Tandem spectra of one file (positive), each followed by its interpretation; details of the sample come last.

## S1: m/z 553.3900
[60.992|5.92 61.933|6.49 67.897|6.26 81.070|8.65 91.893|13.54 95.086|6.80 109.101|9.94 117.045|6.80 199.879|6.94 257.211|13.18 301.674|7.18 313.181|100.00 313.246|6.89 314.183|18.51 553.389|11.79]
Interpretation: Best ion formula, uncertain: C30H58NaO5S+. Eluted at 7.9 min.
Peak assignments: 553.389 precursor; 313.181 C15H30NaO3S+; 257.211 C15H29O3+; 109.101 C8H13+; 95.086 C7H11+; 81.070 C6H9+; 60.992 CHO3+
Structure candidates for C30H58O5S [M+Na]+, most likely first: 37% Didodecyl 3,3'-sulphinylbispropionate, CCCCCCCCCCCCOC(=O)CC[S+]([O-])CCC(=O)OCCCCCCCCCCCC; 63% not listed

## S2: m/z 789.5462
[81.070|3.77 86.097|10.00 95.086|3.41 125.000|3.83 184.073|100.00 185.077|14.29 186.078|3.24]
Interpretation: Probably PS 36:2, C42H78NO10P, as [M+H]+. What was isolated is the M+1 isotope of that ion. Eluted at 8.2 min.

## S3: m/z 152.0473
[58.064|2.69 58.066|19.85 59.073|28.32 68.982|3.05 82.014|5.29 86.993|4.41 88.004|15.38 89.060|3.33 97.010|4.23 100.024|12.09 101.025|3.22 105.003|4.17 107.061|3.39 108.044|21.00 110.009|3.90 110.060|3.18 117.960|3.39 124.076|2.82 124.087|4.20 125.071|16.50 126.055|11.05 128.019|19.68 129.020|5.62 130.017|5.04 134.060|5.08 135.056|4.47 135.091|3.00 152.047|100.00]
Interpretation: Best ion formula, uncertain: C6H11KNO+. Another ion of the same compound would help confirm this. Eluted at 8.2 min.

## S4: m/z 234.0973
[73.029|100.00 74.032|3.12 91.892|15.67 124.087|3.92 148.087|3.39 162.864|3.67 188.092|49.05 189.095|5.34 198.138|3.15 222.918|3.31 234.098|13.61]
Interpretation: Ion formula C9H16NO6+; adduct and structure open. Likely class: Carboxylic acids and derivatives. This scan alone may not settle the call. Eluted at 8.1 min.
Peak assignments: 234.098 precursor; 188.092 C8H14NO4+ (loss of CH2O2); 73.029 C3H5O2+
Structure candidates for C9H15NO6 [M+H]+, most likely first: 38% 2-[bis(2-formyloxyethyl)amino]ethyl formate, O=COCCN(CCOC=O)CCOC=O; 5% 3-[bis(2-formyloxyethyl)amino]propanoic acid, O=COCCN(CCOC=O)CCC(=O)O; 4% 3-[bis(2-carboxyethyl)amino]propanoic acid, O=C(O)CCN(CCC(=O)O)CCC(=O)O; 53% not listed

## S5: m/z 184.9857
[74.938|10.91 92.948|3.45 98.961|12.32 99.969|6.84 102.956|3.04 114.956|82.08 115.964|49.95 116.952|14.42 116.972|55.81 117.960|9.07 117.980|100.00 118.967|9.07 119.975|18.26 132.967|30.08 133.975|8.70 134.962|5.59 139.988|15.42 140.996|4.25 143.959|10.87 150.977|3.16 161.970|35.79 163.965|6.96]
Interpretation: Reads as inorganic or metal-containing ion. Eluted at 8.2 min.

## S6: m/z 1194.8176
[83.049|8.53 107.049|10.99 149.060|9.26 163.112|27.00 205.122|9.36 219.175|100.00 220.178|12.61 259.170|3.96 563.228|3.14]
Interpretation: Tentatively Antioxidant 1010, CC(C)(C)c1cc(CCC(=O)OCC(COC(=O)CCc2cc(C(C)(C)C)c(O)c(C(C)(C)C)c2)(COC(=O)CCc2cc(C(C)(C)C)c(O)c(C(C)(C)C)c2)COC(=O)CCc2cc(C(C)(C)C)c(O)c(C(C)(C)C)c2)cc(C(C)(C)C)c1O or a related isomer (C73H108O12, [M+NH4]+). Eluted at 8.1 min.
Peak assignments: 219.175 C15H23O+; 205.122 C13H17O2+; 163.112 C11H15O+; 149.060 C9H9O2+; 107.049 C7H7O+; 83.049 C5H7O+
Structure candidates for C73H108O12 [M+NH4]+, most likely first: 46% Antioxidant 1010, CC(C)(C)c1cc(CCC(=O)OCC(COC(=O)CCc2cc(C(C)(C)C)c(O)c(C(C)(C)C)c2)(COC(=O)CCc2cc(C(C)(C)C)c(O)c(C(C)(C)C)c2)COC(=O)CCc2cc(C(C)(C)C)c(O)c(C(C)(C)C)c2)cc(C(C)(C)C)c1O; 54% not listed

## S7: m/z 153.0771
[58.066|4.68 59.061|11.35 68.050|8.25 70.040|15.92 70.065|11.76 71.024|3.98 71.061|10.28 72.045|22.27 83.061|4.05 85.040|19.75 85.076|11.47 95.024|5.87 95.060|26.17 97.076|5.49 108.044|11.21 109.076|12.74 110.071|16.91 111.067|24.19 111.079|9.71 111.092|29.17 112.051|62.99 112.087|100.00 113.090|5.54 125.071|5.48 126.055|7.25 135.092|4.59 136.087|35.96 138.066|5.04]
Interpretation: Best ion formula, uncertain: C6H9N4O+. Eluted at 8.0 min.
Peak assignments: 112.051 C4H6N3O+ (loss of C2H3N); 111.067 C4H7N4+ (loss of C2H2O); 110.071 C5H8N3+ (loss of HNCO); 97.076 C5H9N2+ (loss of CN2O); 95.060 C5H7N2+ (loss of CH2N2O); 95.024 C4H3N2O+ (loss of C2H6N2); 85.076 C4H9N2+ (loss of C2N2O); 85.040 C3H5N2O+ (loss of C3H4N2); 83.061 C4H7N2+ (loss of C2H2N2O); 72.045 C3H6NO+ (loss of C3H3N3); 71.061 C3H7N2+ (loss of C3H2N2O); 70.065 C4H8N+ (loss of C2HN3O); 68.050 C4H6N+ (loss of C2H3N3O); 59.061 C2H7N2+ (loss of C4H2N2O); 58.066 C3H8N+ (loss of C3HN3O)

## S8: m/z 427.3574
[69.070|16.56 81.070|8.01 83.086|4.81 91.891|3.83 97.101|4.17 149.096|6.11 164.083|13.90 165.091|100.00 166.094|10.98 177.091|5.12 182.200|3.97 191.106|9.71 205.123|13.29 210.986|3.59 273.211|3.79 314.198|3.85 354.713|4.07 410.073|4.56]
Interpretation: C29H47O2+; most likely C29H46O2 as [M+H]+. No structure assigned. Likely class: Prenol lipids. Eluted at 8.0 min.
Peak assignments: 205.123 C13H17O2+; 191.106 C12H15O2+; 177.091 C11H13O2+; 165.091 C10H13O2+; 164.083 C10H12O2+•; 149.096 C10H13O+; 97.101 C7H13+; 83.086 C6H11+; 81.070 C6H9+; 69.070 C5H9+
Structure candidates for C29H46O2 [M+H]+, most likely first: 49% CC(C)=CCCC(C)=CCCC(C)CCCC1(C)CCc2c(C)c(O)c(C)c(C)c2O1; 51% not listed

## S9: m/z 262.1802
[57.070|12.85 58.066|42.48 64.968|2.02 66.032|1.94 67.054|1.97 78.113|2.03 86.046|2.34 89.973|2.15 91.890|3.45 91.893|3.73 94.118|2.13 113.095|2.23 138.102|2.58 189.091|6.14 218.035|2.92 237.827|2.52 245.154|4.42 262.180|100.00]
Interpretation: Ion formula C16H24NO2+; adduct and structure open. This scan alone may not settle the call. Eluted at 8.1 min.
Peak assignments: 262.180 precursor; 245.154 C16H21O2+ (loss of NH3); 189.091 C12H13O2+ (loss of C4H11N); 67.054 C5H7+; 58.066 C3H8N+; 57.070 C4H9+

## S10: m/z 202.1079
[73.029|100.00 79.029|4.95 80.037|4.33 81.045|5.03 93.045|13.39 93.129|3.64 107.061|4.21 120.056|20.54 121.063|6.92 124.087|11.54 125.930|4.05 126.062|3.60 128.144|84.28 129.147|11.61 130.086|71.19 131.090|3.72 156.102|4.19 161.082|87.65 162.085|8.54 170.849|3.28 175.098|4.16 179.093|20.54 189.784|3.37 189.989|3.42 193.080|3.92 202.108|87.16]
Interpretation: Ion formula C9H16NO4+; adduct and structure open. This scan alone may not settle the call. Eluted at 7.8 min.

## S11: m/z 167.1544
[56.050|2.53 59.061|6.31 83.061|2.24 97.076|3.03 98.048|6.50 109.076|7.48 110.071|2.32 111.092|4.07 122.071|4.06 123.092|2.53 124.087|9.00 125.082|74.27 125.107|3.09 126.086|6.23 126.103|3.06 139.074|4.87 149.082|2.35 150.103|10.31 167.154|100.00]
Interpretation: Best ion formula, uncertain: C10H19N2+. Another ion of the same compound would help confirm this. Eluted at 8.0 min.

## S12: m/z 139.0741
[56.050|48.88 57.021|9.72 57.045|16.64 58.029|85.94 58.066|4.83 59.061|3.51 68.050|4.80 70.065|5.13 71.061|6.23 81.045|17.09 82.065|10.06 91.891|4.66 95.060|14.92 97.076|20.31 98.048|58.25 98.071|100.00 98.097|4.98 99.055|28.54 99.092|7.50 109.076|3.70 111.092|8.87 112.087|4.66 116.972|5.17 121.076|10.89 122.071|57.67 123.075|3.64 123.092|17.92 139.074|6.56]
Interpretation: Fragments with one fitting formula: 122.071 C6H8N3+, 99.055 C4H7N2O+, 98.071 C4H8N3+, 97.076 C5H9N2+, 95.060 C5H7N2+, 82.065 C5H8N+, 81.045 C4H5N2+, 71.061 C3H7N2+, 70.065 C4H8N+. No formula scored well. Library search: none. Eluted at 7.9 min.

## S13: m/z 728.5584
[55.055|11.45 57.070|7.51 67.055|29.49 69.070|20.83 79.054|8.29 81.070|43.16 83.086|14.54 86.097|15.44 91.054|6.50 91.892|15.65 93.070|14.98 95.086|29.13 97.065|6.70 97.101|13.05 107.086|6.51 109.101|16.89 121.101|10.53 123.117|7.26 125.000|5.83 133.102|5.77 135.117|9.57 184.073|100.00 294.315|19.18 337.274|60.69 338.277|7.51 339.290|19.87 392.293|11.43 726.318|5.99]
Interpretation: Best ion formula, uncertain: C41H79NO7P+. Eluted at 8.2 min.
Peak assignments: 392.293 C20H43NO4P+; 339.290 C21H39O3+; 337.274 C21H37O3+; 294.315 C20H40N+; 184.073 C5H15NO4P+; 135.117 C10H15+; 133.102 C10H13+; 125.000 C2H6O4P+; 123.117 C9H15+; 121.101 C9H13+; 109.101 C8H13+; 107.086 C8H11+; 97.101 C7H13+; 97.065 C6H9O+; 95.086 C7H11+; 93.070 C7H9+; 91.054 C7H7+; 86.097 C5H12N+; 83.086 C6H11+; 81.070 C6H9+; 79.054 C6H7+; 69.070 C5H9+; 67.055 C5H7+; 57.070 C4H9+; 55.055 C4H7+

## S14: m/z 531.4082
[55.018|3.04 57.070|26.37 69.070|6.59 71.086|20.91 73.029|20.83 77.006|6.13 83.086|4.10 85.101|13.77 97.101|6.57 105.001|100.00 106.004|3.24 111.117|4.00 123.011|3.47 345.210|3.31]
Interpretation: [M+H]+ of C30H58O5S; probably CCCCCCCCCCCCOC(=O)CCSCCC(=O)OCCCCCCC(O)CCCCC or a near isomer. Likely class: Carboxylic acids and derivatives. Eluted at 7.9 min.
Peak assignments: 111.117 C8H15+; 105.001 C3H5O2S+; 97.101 C7H13+; 85.101 C6H13+; 83.086 C6H11+; 77.006 C2H5OS+; 73.029 C3H5O2+; 71.086 C5H11+; 69.070 C5H9+; 57.070 C4H9+
Structure candidates for C30H58O5S [M+H]+, most likely first: 30% Didodecyl 3,3'-sulphinylbispropionate, CCCCCCCCCCCCOC(=O)CC[S+]([O-])CCC(=O)OCCCCCCCCCCCC; 5% CCCCCCCCCCCCOC(=O)CCSCCC(=O)OCCCCCCC(O)CCCCC; 4% CCCCCCCCCCCCOC(=O)CCSCC(O)C(=O)OCCCCCCCCCCCC; 3% CC(C)CCCCCCCCCOC(=O)CC[S+]([O-])CCC(=O)OCCCCCCCCCC(C)C (in silico); 3% CCCCCCCCCCCCOC(=O)CCSCCC(=O)OCCCCCCCCCCCCO (in silico); 55% not listed

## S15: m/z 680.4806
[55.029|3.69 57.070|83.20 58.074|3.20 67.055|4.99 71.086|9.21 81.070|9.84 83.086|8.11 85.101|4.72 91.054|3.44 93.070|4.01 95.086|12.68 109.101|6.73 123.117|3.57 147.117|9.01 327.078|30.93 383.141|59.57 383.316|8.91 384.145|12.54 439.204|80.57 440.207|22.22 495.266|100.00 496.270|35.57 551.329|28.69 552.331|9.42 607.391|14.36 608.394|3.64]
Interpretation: C42H67NO4P+; most likely C42H63O4P as [M+NH4]+. No structure assigned. Likely class: Organic phosphoric acids and derivatives. Eluted at 8.0 min.
Peak assignments: 607.391 C38H56O4P+ (loss of C4H11N); 551.329 C34H48O4P+; 495.266 C30H40O4P+; 439.204 C26H32O4P+; 383.141 C22H24O4P+; 327.078 C18H16O4P+; 147.117 C11H15+; 109.101 C8H13+; 95.086 C7H11+; 93.070 C7H9+; 85.101 C6H13+; 83.086 C6H11+; 81.070 C6H9+; 71.086 C5H11+; 67.055 C5H7+; 57.070 C4H9+
Structure candidates for C42H63O4P [M+NH4]+, most likely first: 30% Tris(2,4-di-tert-butylphenyl)phosphate, CC(C)(C)c1ccc(OP(=O)(Oc2ccc(C(C)(C)C)cc2C(C)(C)C)Oc2ccc(C(C)(C)C)cc2C(C)(C)C)c(C(C)(C)C)c1; 6% tris(3,5-ditert-butylphenyl) phosphate, CC(C)(C)c1cc(OP(=O)(Oc2cc(C(C)(C)C)cc(C(C)(C)C)c2)Oc2cc(C(C)(C)C)cc(C(C)(C)C)c2)cc(C(C)(C)C)c1; 64% not listed

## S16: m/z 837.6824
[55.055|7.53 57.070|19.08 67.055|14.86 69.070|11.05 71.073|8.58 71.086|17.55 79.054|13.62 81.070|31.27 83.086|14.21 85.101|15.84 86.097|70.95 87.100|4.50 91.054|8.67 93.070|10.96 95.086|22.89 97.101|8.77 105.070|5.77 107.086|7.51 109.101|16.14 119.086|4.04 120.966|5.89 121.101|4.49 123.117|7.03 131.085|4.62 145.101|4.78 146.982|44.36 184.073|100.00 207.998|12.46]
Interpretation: Fragments with one fitting formula: 123.117 C9H15+, 109.101 C8H13+, 107.086 C8H11+, 105.070 C8H9+, 97.101 C7H13+, 95.086 C7H11+, 93.070 C7H9+, 91.054 C7H7+, 86.097 C5H12N+, 85.101 C6H13+, 83.086 C6H11+, 81.070 C6H9+, 79.054 C6H7+, 71.086 C5H11+, 69.070 C5H9+, 67.055 C5H7+, 57.070 C4H9+, 55.055 C4H7+. No formula scored well. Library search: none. Eluted at 8.2 min.

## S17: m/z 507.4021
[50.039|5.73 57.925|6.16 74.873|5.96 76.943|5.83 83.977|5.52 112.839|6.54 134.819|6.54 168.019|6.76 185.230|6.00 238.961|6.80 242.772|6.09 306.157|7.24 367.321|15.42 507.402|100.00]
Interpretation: Ion formula C29H56NaO5+; adduct and structure open. Another ion of the same compound would help confirm this. Eluted at 8.2 min.

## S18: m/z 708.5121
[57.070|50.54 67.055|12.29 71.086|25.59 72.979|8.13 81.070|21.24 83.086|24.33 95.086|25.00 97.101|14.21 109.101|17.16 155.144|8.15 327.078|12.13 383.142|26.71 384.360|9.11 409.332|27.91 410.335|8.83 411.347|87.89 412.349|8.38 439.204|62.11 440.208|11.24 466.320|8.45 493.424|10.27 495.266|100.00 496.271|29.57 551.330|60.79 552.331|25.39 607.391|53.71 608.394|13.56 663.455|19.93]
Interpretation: Best ion formula, uncertain: C49H67NNaO+. Eluted at 7.9 min.
Peak assignments: 663.455 C47H60NaO+ (loss of C2H7N); 607.391 C43H52NaO+; 551.330 C39H44NaO+; 495.266 C35H36NaO+; 439.204 C31H28NaO+; 411.347 C26H46NNaO+•; 409.332 C26H44NNaO+•; 384.360 C25H47NNa+; 383.142 C27H20NaO+; 327.078 C23H12NaO+; 155.144 C10H19O+; 109.101 C8H13+; 97.101 C7H13+; 95.086 C7H11+; 83.086 C6H11+; 81.070 C6H9+; 71.086 C5H11+; 67.055 C5H7+; 57.070 C4H9+

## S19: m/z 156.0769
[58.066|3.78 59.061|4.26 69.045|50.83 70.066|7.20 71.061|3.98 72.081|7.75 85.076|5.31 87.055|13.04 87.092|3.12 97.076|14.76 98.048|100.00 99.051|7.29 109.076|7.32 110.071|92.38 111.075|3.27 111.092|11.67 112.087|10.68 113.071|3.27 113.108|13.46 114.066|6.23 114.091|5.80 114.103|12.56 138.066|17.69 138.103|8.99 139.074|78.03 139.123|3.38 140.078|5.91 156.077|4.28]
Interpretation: Likely histidine, NC(Cc1c[nH]cn1)C(=O)O (C6H9N3O2, [M+H]+). Eluted at 8.0 min.
Peak assignments: 156.077 precursor; 139.074 C6H9N3O+•; 138.066 C6H8N3O+ (loss of H2O); 114.066 C4H8N3O+ (loss of C2H2O); 112.087 C5H10N3+ (loss of CO2); 110.071 C5H8N3+ histidine immonium; 97.076 C5H9N2+ (loss of CHNO2); 87.055 C3H7N2O+ (loss of C3H3NO); 85.076 C4H9N2+ (loss of C2HNO2); 72.081 C4H10N+ (loss of C2N2O2); 70.066 C4H8N+ (loss of C2H2N2O2); 69.045 C3H5N2+ (loss of C3H5NO2); 59.061 C2H7N2+ (loss of C4H3NO2)
Structure candidates for C6H9N3O2 [M+H]+, most likely first: 77% histidine, NC(Cc1c[nH]cn1)C(=O)O; 23% not listed

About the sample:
Source: Homo sapiens
MS platform: Q Exactive
Run details: material: human milk
Keywords: Human milk, Breastmilk
